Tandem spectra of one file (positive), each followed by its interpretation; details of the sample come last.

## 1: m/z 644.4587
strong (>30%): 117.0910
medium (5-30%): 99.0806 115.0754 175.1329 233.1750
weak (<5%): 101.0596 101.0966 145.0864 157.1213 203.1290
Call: Ranked ion formulas (unconfirmed): C31H66NO12+ (87% of fragment height). If right, neutral C31H62O12, [M+NH4]+. If C31H66NO12+: peaks explained: 233.1750 C12H25O4+, 175.1329 C9H19O3+, 117.0910 C6H13O2+, 115.0754 C6H11O2+, 101.0596 C5H9O2+, 99.0806 C6H11O+. Observed at 4.3 min.

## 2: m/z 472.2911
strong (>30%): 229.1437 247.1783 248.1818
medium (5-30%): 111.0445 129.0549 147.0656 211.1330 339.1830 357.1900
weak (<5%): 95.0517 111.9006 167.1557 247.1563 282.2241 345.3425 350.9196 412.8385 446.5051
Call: Best ion formula, uncertain: C24H42NO8+. Observed at 4.3 min.
Annotated peaks: 111.0445 = C6H7O2+; 129.0549 = C6H9O3+; 147.0656 = C6H11O4+; 211.1330 = C12H19O3+; 229.1437 = C12H21O4+; 357.1900 = C18H29O7+ (C6H13NO lost)

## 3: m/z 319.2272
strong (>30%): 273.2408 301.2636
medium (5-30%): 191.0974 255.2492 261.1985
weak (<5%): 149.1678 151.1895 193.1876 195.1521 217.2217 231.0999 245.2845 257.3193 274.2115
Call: Best ion formula, uncertain: C20H31O3+. A better scan would help confirm this. Much of the strong signal is not assigned to this ion. Observed at 4.4 min.

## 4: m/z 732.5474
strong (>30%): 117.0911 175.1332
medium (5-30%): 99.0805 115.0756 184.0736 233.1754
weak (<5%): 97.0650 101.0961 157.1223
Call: Likely PPG (12), CC(O)COC(C)COC(C)COC(C)COC(C)COC(C)COC(C)COC(C)COC(C)COC(C)COC(C)COC(C)CO (C36H74O13, [M+NH4]+). Class: Organooxygen compounds. Observed at 4.4 min.
Annotated peaks: 99.0805 = C6H11O+; 101.0961 = C6H13O+; 115.0756 = C6H11O2+; 117.0911 = C6H13O2+; 175.1332 = C9H19O3+; 184.0736 = C9H12O4+•; 233.1754 = C12H25O4+
Ranked candidates for C36H74O13 [M+NH4]+: PPG (12), CC(O)COC(C)COC(C)COC(C)COC(C)COC(C)COC(C)COC(C)COC(C)COC(C)COC(C)COC(C)CO, p=88%; not listed, p=12%

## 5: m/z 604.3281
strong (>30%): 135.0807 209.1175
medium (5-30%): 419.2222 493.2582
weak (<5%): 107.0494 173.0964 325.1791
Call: Likely CC(C)(c1ccc(O)cc1)c1ccc(OCC(O)COc2ccc(C(C)(C)c3ccc(OCC(O)CO)cc3)cc2)cc1 (C36H42O7, [M+NH4]+). Class: Benzene and substituted derivatives. Observed at 4.5 min.
Annotated peaks: 135.0807 = C9H11O+ (*C(C)(C)c1ccc(O)cc1); 209.1175 = C12H17O3+ (*C(C)(C)c1ccc(OCC(O)CO)cc1); 419.2222 = C27H31O4+ (C9H15NO3 lost); 493.2582 = C30H37O6+ (C6H9NO lost)
Ranked candidates for C36H42O7 [M+NH4]+: CC(C)(c1ccc(O)cc1)c1ccc(OCC(O)COc2ccc(C(C)(C)c3ccc(OCC(O)CO)cc3)cc2)cc1, p=75%; CC(C)(c1ccc(OCC(O)CO)cc1)c1ccc(Oc2ccc(C(C)(C)c3ccc(OCC(O)CO)cc3)cc2)cc1, p=4%; not listed, p=21%

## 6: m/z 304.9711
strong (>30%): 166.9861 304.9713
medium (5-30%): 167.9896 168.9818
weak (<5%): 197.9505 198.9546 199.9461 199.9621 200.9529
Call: Reads as inorganic or metal-containing ion. Observed at 4.5 min.

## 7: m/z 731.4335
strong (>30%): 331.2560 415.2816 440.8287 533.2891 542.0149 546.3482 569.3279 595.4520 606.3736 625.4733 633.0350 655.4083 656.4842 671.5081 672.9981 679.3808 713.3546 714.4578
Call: Best ion formula, uncertain: C36H63N2O13+. Another ion of the same compound would help confirm this. Much of the strong signal is not assigned to this ion. Observed at 4.6 min.

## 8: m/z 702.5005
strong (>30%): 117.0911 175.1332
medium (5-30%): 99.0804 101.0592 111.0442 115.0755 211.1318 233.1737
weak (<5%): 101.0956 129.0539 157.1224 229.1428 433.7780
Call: Small ions: 117.0911 C6H13O2+, 115.0755 C6H11O2+, 111.0442 C6H7O2+, 99.0804 C6H11O+. Observed at 4.6 min.

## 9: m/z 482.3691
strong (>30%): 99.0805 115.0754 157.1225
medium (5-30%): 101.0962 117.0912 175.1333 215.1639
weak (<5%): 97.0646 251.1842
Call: C24H52NO8+; most likely C24H48O8 as [M+NH4]+. No structure assigned. Class: Organooxygen compounds. Observed at 4.6 min.
Annotated peaks: 99.0805 = C6H11O+; 101.0962 = C6H13O+; 115.0754 = C6H11O2+; 117.0912 = C6H13O2+; 157.1225 = C9H17O2+; 175.1333 = C9H19O3+; 215.1639 = C12H23O3+
Ranked candidates for C24H48O8 [M+NH4]+: C=CCOCC(C)OCC(C)OCC(C)OCC(C)OCC(C)OCC(C)OCC(C)O (in silico), p=18%; C=CCOC(C)COC(C)COC(C)COC(C)COC(C)COC(C)COC(C)CO (in silico), p=3%; not listed, p=79%

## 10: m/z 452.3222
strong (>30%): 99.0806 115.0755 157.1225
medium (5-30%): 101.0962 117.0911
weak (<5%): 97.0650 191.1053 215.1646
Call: Ranked ion formulas (unconfirmed): C22H46NO8+ (90% of fragment height). If right, neutral C22H42O8, [M+NH4]+. If C22H46NO8+: main product ions: 157.1225 C9H17O2+, 117.0911 C6H13O2+, 115.0755 C6H11O2+, 101.0962 C6H13O+, 99.0806 C6H11O+. Observed at 4.6 min.

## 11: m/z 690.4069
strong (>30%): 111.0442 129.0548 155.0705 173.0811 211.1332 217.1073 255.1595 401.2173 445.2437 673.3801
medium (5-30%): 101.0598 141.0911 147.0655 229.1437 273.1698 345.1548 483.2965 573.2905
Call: C34H60NO13+; most likely C34H56O13 as [M+NH4]+. No structure assigned. Class: Carboxylic acids and derivatives. Observed at 4.7 min.
Annotated peaks: 101.0598 = C5H9O2+; 111.0442 = C6H7O2+; 129.0548 = C6H9O3+; 141.0911 = C8H13O2+; 147.0655 = C6H11O4+; 155.0705 = C8H11O3+; 173.0811 = C8H13O4+; 211.1332 = C12H19O3+; 217.1073 = C10H17O5+; 229.1437 = C12H21O4+; 255.1595 = C14H23O4+; 273.1698 = C14H25O5+; 345.1548 = C16H25O8+; 401.2173 = C20H33O8+; 445.2437 = C22H37O9+; 483.2965 = C26H43O8+; 573.2905 = C28H45O12+ (C6H15NO lost); 673.3801 = C34H57O13+ (NH3 lost)

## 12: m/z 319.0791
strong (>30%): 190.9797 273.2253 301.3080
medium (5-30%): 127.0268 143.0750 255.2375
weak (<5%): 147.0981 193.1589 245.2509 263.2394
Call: Best ion formula, uncertain: C20H15O2S+. A better scan would help confirm this. Much of the strong signal is not assigned to this ion. Observed at 4.7 min.

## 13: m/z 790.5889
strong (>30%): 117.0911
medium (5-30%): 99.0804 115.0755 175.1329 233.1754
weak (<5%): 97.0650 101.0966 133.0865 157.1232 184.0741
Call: Likely CC(O)COC(C)COC(C)COC(C)COC(C)COC(C)COC(C)COC(C)COC(C)COC(C)COC(C)COC(C)COC(C)CO (C39H80O14, [M+NH4]+). Class: Organooxygen compounds. Observed at 4.7 min.
Annotated peaks: 99.0804 = C6H11O+; 115.0755 = C6H11O2+; 117.0911 = C6H13O2+; 175.1329 = C9H19O3+; 233.1754 = C12H25O4+
Ranked candidates for C39H80O14 [M+NH4]+: CC(O)COC(C)COC(C)COC(C)COC(C)COC(C)COC(C)COC(C)COC(C)COC(C)COC(C)COC(C)COC(C)CO, p=75%; not listed, p=25%

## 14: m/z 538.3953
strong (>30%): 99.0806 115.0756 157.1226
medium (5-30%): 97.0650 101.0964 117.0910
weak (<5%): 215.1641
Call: C27H56NO9+; most likely C27H52O9 as [M+NH4]+. No structure assigned. Class: Organooxygen compounds. Observed at 4.8 min.
Annotated peaks: 97.0650 = C6H9O+; 99.0806 = C6H11O+; 101.0964 = C6H13O+; 115.0756 = C6H11O2+; 117.0910 = C6H13O2+; 157.1226 = C9H17O2+

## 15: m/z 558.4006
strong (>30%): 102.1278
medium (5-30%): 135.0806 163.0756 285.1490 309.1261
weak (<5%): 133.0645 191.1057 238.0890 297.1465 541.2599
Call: Small ions: 135.0806 C9H11O+, 102.1278 C6H16N+. Observed at 4.8 min.

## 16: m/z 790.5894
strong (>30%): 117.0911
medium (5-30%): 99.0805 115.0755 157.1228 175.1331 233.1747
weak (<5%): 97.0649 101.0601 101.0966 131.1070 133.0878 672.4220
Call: Likely CC(O)COC(C)COC(C)COC(C)COC(C)COC(C)COC(C)COC(C)COC(C)COC(C)COC(C)COC(C)COC(C)CO (C39H80O14, [M+NH4]+). Class: Organooxygen compounds. Observed at 4.9 min.
Annotated peaks: 97.0649 = C6H9O+; 99.0805 = C6H11O+; 115.0755 = C6H11O2+; 117.0911 = C6H13O2+; 157.1228 = C9H17O2+; 175.1331 = C9H19O3+; 233.1747 = C12H25O4+
Ranked candidates for C39H80O14 [M+NH4]+: CC(O)COC(C)COC(C)COC(C)COC(C)COC(C)COC(C)COC(C)COC(C)COC(C)COC(C)COC(C)COC(C)CO, p=74%; not listed, p=26%

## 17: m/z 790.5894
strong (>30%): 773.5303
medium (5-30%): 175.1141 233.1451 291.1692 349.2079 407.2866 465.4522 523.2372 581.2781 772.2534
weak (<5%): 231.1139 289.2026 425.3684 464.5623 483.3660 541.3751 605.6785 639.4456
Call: The ion is C39H84NO14+. A better scan would help confirm this. Much of the strong signal is not assigned to this ion. Observed at 4.9 min.

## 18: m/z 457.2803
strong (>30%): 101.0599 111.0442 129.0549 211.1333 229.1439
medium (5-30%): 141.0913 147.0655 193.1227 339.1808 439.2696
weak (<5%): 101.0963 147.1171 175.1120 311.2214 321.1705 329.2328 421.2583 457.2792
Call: Best ion formula, uncertain: C24H41O8+. Observed at 4.9 min.
Annotated peaks: 101.0599 = C5H9O2+; 101.0963 = C6H13O+; 111.0442 = C6H7O2+; 129.0549 = C6H9O3+; 141.0913 = C8H13O2+; 147.0655 = C6H11O4+; 147.1171 = C11H15+; 175.1120 = C12H15O+; 193.1227 = C12H17O2+; 211.1333 = C12H19O3+; 229.1439 = C12H21O4+; 339.1808 = C18H27O6+ (C6H14O2 lost); 439.2696 = C24H39O7+ (H2O lost); 457.2792 = precursor

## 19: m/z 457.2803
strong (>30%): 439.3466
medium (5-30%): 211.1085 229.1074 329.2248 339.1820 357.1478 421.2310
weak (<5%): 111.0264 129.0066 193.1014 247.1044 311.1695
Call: Best ion formula, uncertain: C24H41O8+. A better scan would help confirm this. Much of the strong signal is not assigned to this ion. Observed at 4.9 min.

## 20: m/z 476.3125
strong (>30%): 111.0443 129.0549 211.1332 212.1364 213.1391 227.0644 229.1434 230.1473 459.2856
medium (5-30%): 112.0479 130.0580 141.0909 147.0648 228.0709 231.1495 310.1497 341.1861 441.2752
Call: Best ion formula, uncertain: C24H44NO8+. What was isolated is the M+2 isotope of that ion. Observed at 4.9 min.

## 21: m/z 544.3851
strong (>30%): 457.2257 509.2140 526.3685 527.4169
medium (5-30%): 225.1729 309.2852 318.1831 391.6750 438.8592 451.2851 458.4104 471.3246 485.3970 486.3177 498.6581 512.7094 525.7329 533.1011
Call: Best ion formula, uncertain: C29H54NO8+. A better scan would help confirm this. Much of the strong signal is not assigned to this ion. Observed at 4.9 min.

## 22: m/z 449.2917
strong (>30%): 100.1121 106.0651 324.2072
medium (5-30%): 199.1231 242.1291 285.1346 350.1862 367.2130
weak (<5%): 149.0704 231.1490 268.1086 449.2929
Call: Likely O=C(Nc1ccc(Cc2ccc(NC(=O)NC3CCCCC3)cc2)cc1)NC1CCCCC1 (C27H36N4O2, [M+H]+). Class: Benzene and substituted derivatives. Observed at 4.9 min.
Annotated peaks: 100.1121 = C6H14N+ (*NC1CCCCC1); 106.0651 = C7H8N+; 199.1231 = C13H15N2+; 242.1291 = C14H16N3O+; 285.1346 = C15H17N4O2+ (C12H20 lost); 324.2072 = C20H26N3O+ (*Nc1ccc(Cc2ccc(NC(=O)NC3CCCCC3)cc2)cc1); 350.1862 = C21H24N3O2+ (*C(=O)Nc1ccc(Cc2ccc(NC(=O)NC3CCCCC3)cc2)cc1); 367.2130 = C21H27N4O2+ (*NC(=O)Nc1ccc(Cc2ccc(NC(=O)NC3CCCCC3)cc2)cc1); 449.2929 = precursor
Ranked candidates for C27H36N4O2 [M+H]+: O=C(Nc1ccc(Cc2ccc(NC(=O)NC3CCCCC3)cc2)cc1)NC1CCCCC1, p=74%; not listed, p=26%

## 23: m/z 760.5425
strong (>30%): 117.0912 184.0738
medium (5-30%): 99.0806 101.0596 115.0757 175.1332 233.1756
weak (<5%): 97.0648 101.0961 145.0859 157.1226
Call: Small ions: 117.0912 C6H13O2+, 115.0757 C6H11O2+, 99.0806 C6H11O+. Observed at 4.9 min.

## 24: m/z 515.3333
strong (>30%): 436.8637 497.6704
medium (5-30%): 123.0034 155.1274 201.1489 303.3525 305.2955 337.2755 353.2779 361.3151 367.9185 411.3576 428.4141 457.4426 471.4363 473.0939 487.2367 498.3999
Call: The ion is C26H47N2O8+. Another ion of the same compound would help confirm this. Much of the strong signal is not assigned to this ion. Observed at 5.0 min.

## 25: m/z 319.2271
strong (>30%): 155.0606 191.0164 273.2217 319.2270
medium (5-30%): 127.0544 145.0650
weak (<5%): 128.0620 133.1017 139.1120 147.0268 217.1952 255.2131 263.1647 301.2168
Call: C20H31O3+; most likely C20H30O3 as [M+H]+. No structure assigned. Observed at 5.0 min.

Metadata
Organism or sample type: Homo sapiens
Acquired on: LTQ Orbitrap Velos
Treatment: viral protein NSP5 C145A mutant plasmid
Time: 48 h
Material: cells
Strain: HEK293T
Project: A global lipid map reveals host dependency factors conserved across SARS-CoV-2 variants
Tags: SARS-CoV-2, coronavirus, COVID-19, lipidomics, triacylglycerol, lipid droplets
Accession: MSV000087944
